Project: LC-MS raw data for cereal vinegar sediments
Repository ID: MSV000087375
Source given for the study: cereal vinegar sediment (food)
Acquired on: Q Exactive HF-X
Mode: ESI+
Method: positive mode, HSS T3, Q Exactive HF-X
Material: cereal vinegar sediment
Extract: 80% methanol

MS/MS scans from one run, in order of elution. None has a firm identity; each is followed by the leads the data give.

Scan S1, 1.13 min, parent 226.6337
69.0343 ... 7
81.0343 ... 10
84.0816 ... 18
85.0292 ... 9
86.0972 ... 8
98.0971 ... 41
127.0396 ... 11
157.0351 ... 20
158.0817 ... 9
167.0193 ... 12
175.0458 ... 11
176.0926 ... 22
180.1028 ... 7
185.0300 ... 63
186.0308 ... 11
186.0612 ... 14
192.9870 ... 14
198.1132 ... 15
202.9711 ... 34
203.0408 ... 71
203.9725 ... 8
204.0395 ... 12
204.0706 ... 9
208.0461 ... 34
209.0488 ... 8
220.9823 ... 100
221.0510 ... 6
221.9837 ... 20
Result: No confident formula. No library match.

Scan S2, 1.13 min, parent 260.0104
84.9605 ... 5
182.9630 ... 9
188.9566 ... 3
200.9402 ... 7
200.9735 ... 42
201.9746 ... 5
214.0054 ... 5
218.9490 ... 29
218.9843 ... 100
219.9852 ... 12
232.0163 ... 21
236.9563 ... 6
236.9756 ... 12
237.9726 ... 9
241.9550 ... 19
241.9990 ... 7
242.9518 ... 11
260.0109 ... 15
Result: Reads as inorganic or metal-containing ion. Confidence 0.80.

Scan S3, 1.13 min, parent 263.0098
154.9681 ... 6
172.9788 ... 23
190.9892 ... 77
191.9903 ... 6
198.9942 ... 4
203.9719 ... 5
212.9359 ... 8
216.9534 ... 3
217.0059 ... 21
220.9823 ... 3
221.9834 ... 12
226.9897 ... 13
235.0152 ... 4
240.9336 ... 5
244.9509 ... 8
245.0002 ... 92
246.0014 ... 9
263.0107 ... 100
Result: Precursor loses H2O to 245.0002, 2 H2O to 226.9897, CH2O2 to 217.0059. Ranked ion formulas (unconfirmed): C8H9Cl2N4O2+ (score 0.17, explains 46%). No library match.
